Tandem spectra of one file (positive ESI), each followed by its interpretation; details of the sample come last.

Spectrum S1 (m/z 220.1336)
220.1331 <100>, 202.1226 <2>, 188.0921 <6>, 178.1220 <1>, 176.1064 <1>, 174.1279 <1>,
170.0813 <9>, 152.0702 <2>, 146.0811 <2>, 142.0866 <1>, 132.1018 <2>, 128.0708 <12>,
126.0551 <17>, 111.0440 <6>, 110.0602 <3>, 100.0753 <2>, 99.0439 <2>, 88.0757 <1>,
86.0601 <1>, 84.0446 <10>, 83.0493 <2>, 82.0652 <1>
Small ions: 128.0708 C6H10NO2+, 126.0551 C6H8NO2+, 111.0440 C6H7O2+, 110.0602 C6H8NO+, 88.0757 C4H10NO+, 86.0601 C4H8NO+, 84.0446 C4H6NO+, 83.0493 C5H7O+. Commonly read as 84.0446 (glutamate or glutamine fragment), though other structures fit. Formula: undetermined. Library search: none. It comes off at 1.3 min.

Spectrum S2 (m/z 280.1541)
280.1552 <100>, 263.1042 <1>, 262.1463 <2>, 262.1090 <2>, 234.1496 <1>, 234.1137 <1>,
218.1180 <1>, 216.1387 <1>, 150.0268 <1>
Formula: undetermined. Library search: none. It comes off at 1.3 min.

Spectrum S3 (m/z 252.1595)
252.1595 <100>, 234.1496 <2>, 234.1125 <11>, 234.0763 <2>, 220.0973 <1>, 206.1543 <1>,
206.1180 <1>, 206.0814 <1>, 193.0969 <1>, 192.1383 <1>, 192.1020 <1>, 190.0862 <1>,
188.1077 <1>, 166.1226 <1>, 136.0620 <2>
Small ions: 166.1226 C10H16NO+. Formula: undetermined. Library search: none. It comes off at 1.3 min.

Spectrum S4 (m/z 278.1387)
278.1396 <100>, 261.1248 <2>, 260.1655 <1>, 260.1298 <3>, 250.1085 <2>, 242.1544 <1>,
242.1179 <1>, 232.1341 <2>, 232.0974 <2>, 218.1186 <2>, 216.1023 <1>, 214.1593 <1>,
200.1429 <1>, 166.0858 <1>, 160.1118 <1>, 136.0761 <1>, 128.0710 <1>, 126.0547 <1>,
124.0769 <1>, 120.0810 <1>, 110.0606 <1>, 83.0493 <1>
Small ions: 160.1118 C11H14N+, 136.0761 C8H10NO+, 128.0710 C6H10NO2+, 120.0810 C8H10N+, 110.0606 C6H8NO+, 83.0493 C5H7O+. Commonly read as 136.0761 (tyrosine immonium), 120.0810 (phenylalanine immonium), though other structures fit. Formula: undetermined. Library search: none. It comes off at 1.3 min.

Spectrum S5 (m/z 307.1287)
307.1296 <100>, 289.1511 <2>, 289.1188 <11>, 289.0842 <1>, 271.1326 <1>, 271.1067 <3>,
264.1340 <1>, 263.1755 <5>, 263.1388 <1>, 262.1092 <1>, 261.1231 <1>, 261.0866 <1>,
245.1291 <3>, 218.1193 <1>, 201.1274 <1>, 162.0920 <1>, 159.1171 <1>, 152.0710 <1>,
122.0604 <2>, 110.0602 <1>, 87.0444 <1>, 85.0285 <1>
Small ions: 152.0710 C8H10NO2+, 122.0604 C7H8NO+, 110.0602 C6H8NO+, 87.0444 C4H7O2+, 85.0285 C4H5O2+. Formula: undetermined. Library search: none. It comes off at 1.3 min.

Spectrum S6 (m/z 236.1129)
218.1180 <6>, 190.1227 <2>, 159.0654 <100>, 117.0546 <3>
Small ions: 159.0654 C7H11O4+. Formula: undetermined. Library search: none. It comes off at 1.4 min.

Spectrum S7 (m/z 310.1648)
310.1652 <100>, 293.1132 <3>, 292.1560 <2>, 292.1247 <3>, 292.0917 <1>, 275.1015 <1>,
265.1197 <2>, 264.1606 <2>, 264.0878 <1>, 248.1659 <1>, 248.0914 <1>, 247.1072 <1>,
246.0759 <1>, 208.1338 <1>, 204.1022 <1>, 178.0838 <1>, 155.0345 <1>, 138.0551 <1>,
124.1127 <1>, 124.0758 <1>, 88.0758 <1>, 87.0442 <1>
Small ions: 155.0345 C7H7O4+, 138.0551 C7H8NO2+, 124.1127 C8H14N+, 124.0758 C7H10NO+, 88.0758 C4H10NO+, 87.0442 C4H7O2+. Formula: undetermined. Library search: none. It comes off at 1.4 min.

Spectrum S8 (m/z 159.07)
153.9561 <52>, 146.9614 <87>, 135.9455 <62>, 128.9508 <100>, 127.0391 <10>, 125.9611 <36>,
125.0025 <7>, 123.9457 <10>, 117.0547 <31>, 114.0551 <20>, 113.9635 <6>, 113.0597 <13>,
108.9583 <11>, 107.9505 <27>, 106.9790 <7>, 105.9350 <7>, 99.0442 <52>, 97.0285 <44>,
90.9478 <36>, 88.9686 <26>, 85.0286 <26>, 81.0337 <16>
Reads as inorganic or metal-containing ion. A better scan would help confirm this. Estimated probability 0.78. It comes off at 1.4 min.

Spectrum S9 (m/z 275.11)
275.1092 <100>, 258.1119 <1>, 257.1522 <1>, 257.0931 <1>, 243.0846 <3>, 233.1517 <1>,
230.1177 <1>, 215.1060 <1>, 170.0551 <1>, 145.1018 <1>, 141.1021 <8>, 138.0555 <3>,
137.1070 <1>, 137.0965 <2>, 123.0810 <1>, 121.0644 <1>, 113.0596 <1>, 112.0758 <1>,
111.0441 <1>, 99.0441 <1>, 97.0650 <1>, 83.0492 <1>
Small ions: 145.1018 C11H13+, 141.1021 C7H13N2O+, 137.1070 C8H13N2+, 137.0965 C9H13O+, 123.0810 C8H11O+, 113.0596 C6H9O2+, 112.0758 C6H10NO+, 111.0441 C6H7O2+, 99.0441 C5H7O2+, 97.0650 C6H9O+, 83.0492 C5H7O+. Formula: undetermined. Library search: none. It comes off at 1.4 min.

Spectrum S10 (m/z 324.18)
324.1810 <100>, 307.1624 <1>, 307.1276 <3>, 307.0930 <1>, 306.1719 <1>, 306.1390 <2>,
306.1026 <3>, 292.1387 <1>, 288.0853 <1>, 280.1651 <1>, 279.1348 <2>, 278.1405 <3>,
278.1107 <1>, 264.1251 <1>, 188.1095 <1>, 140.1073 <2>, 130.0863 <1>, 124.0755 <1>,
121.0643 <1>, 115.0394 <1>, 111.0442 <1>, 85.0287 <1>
Small ions: 140.1073 C8H14NO+, 130.0863 C6H12NO2+, 115.0394 C5H7O3+, 111.0442 C6H7O2+, 85.0287 C4H5O2+. Formula: undetermined. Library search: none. It comes off at 1.4 min.

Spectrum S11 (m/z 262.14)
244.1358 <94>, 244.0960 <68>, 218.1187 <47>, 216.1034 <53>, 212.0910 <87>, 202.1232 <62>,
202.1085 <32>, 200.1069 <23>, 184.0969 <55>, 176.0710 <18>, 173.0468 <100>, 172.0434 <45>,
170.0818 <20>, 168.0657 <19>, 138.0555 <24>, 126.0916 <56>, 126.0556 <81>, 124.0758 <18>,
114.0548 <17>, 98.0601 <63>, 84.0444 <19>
Small ions: 170.0818 C8H12NO3+, 168.0657 C8H10NO3+, 138.0555 C7H8NO2+, 126.0916 C7H12NO+, 126.0556 C6H8NO2+, 124.0758 C7H10NO+, 114.0548 C5H8NO2+, 98.0601 C5H8NO+, 84.0444 C4H6NO+. Commonly read as 84.0444 (glutamate or glutamine fragment), though other structures fit. Formula: undetermined. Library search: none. It comes off at 1.4 min.

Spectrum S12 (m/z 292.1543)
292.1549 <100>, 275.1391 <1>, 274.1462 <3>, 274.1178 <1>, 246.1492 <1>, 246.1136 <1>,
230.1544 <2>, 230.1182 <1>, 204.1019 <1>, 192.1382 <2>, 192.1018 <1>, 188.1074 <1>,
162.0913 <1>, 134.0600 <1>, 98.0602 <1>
Small ions: 98.0602 C5H8NO+. Formula: undetermined. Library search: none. It comes off at 1.4 min.

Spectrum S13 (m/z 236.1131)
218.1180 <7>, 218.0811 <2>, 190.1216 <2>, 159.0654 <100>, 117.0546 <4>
Small ions: 159.0654 C7H11O4+. Formula: undetermined. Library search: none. It comes off at 1.5 min.

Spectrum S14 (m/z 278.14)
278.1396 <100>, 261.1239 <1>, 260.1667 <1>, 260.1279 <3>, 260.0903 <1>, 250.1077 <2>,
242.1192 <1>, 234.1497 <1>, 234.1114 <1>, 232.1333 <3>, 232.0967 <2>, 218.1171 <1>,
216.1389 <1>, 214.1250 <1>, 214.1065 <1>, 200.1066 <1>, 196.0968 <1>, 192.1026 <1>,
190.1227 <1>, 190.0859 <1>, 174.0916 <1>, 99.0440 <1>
Small ions: 99.0440 C5H7O2+. Formula: undetermined. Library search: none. It comes off at 1.5 min.

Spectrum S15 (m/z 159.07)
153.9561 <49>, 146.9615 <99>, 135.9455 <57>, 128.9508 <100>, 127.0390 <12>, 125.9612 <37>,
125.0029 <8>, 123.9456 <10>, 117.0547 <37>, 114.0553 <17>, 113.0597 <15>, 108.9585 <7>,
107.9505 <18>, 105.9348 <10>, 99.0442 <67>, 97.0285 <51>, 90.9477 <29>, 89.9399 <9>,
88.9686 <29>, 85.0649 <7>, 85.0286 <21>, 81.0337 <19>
Reads as inorganic or metal-containing ion. A better scan would help confirm this. Estimated probability 0.78. It comes off at 1.5 min.

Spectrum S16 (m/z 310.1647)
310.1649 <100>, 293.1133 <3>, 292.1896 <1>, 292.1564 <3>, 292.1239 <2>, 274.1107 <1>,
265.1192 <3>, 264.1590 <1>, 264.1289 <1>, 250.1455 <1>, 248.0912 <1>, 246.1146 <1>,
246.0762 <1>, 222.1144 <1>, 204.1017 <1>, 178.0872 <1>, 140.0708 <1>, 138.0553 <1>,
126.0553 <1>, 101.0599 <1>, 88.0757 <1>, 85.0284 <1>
Reads as metal adduct ion. Estimated probability 0.57. It comes off at 1.5 min.

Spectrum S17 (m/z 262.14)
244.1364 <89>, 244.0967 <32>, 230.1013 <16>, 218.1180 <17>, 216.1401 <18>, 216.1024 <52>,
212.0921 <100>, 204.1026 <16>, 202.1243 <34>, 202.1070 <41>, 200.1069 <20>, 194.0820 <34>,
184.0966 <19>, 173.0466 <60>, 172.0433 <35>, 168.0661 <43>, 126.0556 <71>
Small ions: 168.0661 C8H10NO3+, 126.0556 C6H8NO2+. Formula: undetermined. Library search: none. It comes off at 1.5 min.

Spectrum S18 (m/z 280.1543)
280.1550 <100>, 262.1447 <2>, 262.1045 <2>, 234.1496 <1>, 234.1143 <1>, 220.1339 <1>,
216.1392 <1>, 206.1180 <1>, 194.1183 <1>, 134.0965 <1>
Small ions: 134.0965 C9H12N+. Formula: undetermined. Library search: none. It comes off at 1.5 min.

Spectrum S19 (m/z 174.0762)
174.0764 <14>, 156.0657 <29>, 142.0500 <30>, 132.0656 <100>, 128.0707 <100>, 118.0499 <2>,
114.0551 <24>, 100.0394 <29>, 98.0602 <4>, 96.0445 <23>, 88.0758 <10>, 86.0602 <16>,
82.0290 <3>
Small ions: 156.0657 C7H10NO3+, 142.0500 C6H8NO3+, 132.0656 C5H10NO3+, 128.0707 C6H10NO2+, 114.0551 C5H8NO2+, 100.0394 C4H6NO2+, 96.0445 C5H6NO+, 88.0758 C4H10NO+, 86.0602 C4H8NO+. Formula: undetermined. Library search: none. It comes off at 1.6 min.

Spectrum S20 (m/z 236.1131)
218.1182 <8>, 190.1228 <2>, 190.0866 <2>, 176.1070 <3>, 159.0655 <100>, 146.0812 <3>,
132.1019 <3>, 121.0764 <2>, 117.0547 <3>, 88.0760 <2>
Formula: undetermined. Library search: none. It comes off at 1.6 min.

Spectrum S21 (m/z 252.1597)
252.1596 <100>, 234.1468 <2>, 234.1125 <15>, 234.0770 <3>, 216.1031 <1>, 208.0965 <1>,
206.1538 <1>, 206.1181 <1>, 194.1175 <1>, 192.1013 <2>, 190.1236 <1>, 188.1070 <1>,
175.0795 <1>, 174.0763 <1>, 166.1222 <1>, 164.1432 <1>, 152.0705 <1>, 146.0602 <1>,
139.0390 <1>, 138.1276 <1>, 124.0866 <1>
Small ions: 164.1432 C11H18N+, 139.0390 C7H7O3+, 138.1276 C9H16N+. Formula: undetermined. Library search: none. It comes off at 1.6 min.

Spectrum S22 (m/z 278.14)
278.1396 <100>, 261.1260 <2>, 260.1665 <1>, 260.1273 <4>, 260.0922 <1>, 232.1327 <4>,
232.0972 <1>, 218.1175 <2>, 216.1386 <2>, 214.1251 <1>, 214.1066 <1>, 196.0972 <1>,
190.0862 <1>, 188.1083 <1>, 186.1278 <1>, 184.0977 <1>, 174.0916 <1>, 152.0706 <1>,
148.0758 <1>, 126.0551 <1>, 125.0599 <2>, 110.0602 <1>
Probably not a sample metabolite as such: calcium adduct ion, CaC12H25NO2Na+. Estimated probability 0.52. It comes off at 1.6 min.

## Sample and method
Source given for the study: environmental samples
Mass spectrometer: Q Exactive
Preparation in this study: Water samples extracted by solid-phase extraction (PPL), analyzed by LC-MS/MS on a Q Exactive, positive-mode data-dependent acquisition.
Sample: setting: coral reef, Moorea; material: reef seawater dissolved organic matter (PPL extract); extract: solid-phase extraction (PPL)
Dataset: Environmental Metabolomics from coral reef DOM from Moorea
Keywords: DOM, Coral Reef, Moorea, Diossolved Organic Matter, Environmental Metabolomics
